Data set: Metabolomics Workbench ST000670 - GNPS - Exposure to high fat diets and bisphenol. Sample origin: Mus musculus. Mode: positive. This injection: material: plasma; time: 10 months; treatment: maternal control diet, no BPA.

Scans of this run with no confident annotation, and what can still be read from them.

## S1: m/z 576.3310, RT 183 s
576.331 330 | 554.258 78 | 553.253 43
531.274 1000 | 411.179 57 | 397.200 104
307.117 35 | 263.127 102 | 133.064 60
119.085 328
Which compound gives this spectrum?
Neutral losses: C2H7N to 531.274. Small ions: 119.085 C9H11+. Formula candidates: C35H46NO6+, score 0.24; C28H51NO9P+, score 0.22. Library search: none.

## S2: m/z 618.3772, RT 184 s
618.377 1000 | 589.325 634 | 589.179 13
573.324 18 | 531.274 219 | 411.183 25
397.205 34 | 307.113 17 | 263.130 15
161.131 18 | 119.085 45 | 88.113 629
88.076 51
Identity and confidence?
Small ions: 88.113 C5H14N+, 88.076 C4H10NO+. Formula: undetermined. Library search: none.

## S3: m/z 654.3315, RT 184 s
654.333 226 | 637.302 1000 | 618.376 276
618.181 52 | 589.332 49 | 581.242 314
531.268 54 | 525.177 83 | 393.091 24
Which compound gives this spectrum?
[M+NH4]+ of C33H50O8P2; best candidate, uncertain: CC(C)(C)c1ccc(OP2(=O)OCC3(CO2)COP(=O)(Oc2ccc(C(C)(C)C)cc2C(C)(C)C)OC3)c(C(C)(C)C)c1.
Chance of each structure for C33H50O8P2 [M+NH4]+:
  CC(C)(C)c1ccc(OP2(=O)OCC3(CO2)COP(=O)(Oc2ccc(C(C)(C)C)cc2C(C)(C)C)OC3)c(C(C)(C)C)c1, p=0.61
  something else, p=0.39
Assigned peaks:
  m/z 525.177 C25H35O8P2+
  m/z 581.242 C29H43O8P2+ loss of C4H11N
  m/z 637.302 C33H51O8P2+ loss of NH3
  m/z 654.333 precursor

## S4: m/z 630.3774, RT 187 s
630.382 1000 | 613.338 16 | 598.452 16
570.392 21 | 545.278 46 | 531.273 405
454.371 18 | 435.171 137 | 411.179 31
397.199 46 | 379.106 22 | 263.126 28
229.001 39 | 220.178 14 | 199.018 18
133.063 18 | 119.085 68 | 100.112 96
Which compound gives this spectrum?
Small ions: 119.085 C9H11+, 100.112 C6H14N+. Formula: undetermined. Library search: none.

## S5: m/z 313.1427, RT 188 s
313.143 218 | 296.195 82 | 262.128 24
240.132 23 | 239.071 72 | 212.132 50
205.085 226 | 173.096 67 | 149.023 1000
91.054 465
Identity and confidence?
[M+H]+ of C19H20O4; probably Benzyl butyl phthalate, CCCCOC(=O)c1ccccc1C(=O)OCc1ccccc1 or a near isomer. Likely class: Benzene and substituted derivatives.
Chance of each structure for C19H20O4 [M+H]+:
  Benzyl butyl phthalate, CCCCOC(=O)c1ccccc1C(=O)OCc1ccccc1, p=0.44
  something else, p=0.56
Assigned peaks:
  m/z 91.054 C7H7+
  m/z 149.023 C8H5O3+
  m/z 173.096 C12H13O+
  m/z 205.085 C12H13O3+
  m/z 239.071 C15H11O3+ loss of C4H10O
  m/z 313.143 precursor

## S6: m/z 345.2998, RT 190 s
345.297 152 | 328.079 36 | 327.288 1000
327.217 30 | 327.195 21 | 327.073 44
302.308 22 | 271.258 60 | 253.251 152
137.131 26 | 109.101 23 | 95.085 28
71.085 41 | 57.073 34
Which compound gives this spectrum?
Tentative composition C20H41O4+. This scan alone may not settle the call.
Assigned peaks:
  m/z 71.085 C5H11+
  m/z 327.288 C20H39O3+ loss of H2O
  m/z 345.297 precursor

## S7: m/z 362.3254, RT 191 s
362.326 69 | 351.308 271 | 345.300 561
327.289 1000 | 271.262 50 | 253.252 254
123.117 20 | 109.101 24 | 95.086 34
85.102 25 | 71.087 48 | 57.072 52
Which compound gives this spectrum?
Likely the lipid MG 17:0 (C20H40O4, [M+NH4]+).
Assigned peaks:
  m/z 71.087 C5H11+
  m/z 253.252 C17H33O+
  m/z 271.262 C17H35O2+ loss of C3H9NO2
  m/z 327.289 C20H39O3+ loss of H2O + NH3
  m/z 345.300 C20H41O4+ loss of NH3
  m/z 362.326 precursor

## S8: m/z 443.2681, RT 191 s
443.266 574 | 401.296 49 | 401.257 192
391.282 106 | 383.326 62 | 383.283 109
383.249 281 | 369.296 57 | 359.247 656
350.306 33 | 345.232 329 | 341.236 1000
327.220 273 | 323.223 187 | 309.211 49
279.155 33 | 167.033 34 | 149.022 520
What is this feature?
Neutral losses: C2H2O to 401.257, C2H4O2 to 383.249. Formula: undetermined. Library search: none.

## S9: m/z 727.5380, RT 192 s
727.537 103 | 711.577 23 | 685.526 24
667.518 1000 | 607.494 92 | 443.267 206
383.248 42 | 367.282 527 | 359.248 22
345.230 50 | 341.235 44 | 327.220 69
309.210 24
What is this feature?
Neutral losses: C2H4O2 to 667.518. Formula candidates: C40H76N2O7P+, score 0.29. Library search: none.

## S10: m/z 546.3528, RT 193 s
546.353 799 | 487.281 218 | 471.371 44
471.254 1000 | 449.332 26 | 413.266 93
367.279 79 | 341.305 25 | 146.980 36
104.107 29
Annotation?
Ion formula C26H54NNaO7P+; adduct and structure open.

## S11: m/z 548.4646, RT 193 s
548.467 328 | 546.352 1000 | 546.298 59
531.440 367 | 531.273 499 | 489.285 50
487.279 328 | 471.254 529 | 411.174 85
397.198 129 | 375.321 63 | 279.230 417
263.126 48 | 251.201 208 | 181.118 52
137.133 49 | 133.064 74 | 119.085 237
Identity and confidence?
Neutral losses: NH3 to 531.440. Small ions: 119.085 C9H11+. Formula: undetermined. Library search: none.

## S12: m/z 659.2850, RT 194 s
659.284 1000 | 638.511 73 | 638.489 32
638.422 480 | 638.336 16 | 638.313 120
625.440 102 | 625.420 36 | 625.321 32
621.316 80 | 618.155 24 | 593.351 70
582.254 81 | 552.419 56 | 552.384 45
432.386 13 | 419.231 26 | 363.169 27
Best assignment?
Tentative composition C33H50NaO8P2+. Another ion of the same compound would help confirm this.

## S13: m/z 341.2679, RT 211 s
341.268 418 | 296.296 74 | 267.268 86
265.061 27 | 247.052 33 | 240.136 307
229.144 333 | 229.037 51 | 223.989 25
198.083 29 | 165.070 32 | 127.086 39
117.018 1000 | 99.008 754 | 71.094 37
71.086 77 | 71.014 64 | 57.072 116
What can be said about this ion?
Likely Bis(2-ethylhexyl), CCCCC(CC)COC(=O)C=CC(=O)OCC(CC)CCCC (C20H36O4, [M+H]+). Likely class: Fatty Acyls.
Chance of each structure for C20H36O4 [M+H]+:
  Bis(2-ethylhexyl), CCCCC(CC)COC(=O)C=CC(=O)OCC(CC)CCCC, p=0.77
  something else, p=0.23
Assigned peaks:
  m/z 71.086 C5H11+
  m/z 99.008 C4H3O3+
  m/z 117.018 C4H5O4+
  m/z 229.144 C12H21O4+ from *OC(=O)C=CC(=O)OCC(CC)CCCC
  m/z 267.268 C18H35O+ loss of C2H2O3
  m/z 341.268 precursor

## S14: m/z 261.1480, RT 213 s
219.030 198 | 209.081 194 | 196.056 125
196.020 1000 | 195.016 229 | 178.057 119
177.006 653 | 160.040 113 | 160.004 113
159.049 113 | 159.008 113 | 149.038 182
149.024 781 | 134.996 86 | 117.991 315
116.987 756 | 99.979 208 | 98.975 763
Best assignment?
Ion formula C16H21O3+; adduct and structure open. Another ion of the same compound would help confirm this. Some main peaks are unassigned, so the spectrum may be mixed.

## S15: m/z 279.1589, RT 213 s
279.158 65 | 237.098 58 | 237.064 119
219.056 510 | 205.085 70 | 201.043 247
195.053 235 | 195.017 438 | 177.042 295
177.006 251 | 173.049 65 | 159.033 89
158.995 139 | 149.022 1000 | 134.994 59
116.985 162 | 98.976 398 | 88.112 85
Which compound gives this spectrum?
Ion formula C16H23O4+; adduct and structure open. Some main peaks are unassigned, so the spectrum may be mixed.
